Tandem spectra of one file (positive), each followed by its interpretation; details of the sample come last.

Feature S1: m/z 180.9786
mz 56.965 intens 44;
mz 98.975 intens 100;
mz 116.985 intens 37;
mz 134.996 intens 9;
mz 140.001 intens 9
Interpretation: Likely inorganic or metal-containing ion. (p = 0.80) The spectrum may be mixed. It comes off at 10.0 min. CE 35.

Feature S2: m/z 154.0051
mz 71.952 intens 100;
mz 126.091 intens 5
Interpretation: Likely inorganic or metal-containing ion. (p = 0.80). It comes off at 10.0 min. CE 35.

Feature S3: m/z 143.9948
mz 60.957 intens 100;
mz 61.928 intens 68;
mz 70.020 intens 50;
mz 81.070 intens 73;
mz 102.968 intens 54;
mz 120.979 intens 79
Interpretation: Likely inorganic or metal-containing ion. (p = 0.65). It comes off at 10.0 min. CE 35.

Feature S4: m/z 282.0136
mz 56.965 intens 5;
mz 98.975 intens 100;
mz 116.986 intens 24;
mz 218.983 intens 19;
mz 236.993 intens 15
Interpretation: Likely inorganic or metal-containing ion. (p = 0.80). It comes off at 10.0 min. CE 35.

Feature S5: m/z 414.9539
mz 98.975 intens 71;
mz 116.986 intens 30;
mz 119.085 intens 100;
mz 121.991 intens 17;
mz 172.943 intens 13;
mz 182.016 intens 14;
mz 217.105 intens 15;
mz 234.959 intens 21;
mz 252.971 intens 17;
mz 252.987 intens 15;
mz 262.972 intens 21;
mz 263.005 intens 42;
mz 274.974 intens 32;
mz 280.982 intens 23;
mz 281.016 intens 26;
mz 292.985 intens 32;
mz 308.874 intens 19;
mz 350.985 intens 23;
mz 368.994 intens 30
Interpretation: Likely inorganic or metal-containing ion. (p = 0.80). It comes off at 10.0 min. CE 35.

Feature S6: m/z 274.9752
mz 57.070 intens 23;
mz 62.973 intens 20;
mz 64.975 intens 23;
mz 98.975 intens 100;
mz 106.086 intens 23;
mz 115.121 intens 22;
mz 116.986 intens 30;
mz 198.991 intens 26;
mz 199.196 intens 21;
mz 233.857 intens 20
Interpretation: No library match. Formula: undetermined. Small ions: 57.070 C4H9+. It comes off at 10.0 min. CE 35.

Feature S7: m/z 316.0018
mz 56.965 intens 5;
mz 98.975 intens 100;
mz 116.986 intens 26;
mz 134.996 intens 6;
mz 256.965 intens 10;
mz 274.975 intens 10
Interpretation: Likely inorganic or metal-containing ion. (p = 0.80). It comes off at 10.0 min. CE 35.

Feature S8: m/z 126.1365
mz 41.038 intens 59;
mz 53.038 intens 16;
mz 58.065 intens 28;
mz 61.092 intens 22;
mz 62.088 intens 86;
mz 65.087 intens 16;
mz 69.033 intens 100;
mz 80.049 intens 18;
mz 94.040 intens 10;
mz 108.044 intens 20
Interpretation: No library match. Formula: undetermined. It comes off at 10.0 min. CE 35.

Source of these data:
Species: Homo sapiens
Instrument: Thermo Orbitrap Fusion Lumos Tribrid
Treatment: CD19 CAR T cell therapy
Time: day 28 after CAR T infusion
Method: HILIC positive
Clinical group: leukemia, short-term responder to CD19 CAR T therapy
Material: bone marrow serum
Sample metadata: sample source: Bone marrow serum
Data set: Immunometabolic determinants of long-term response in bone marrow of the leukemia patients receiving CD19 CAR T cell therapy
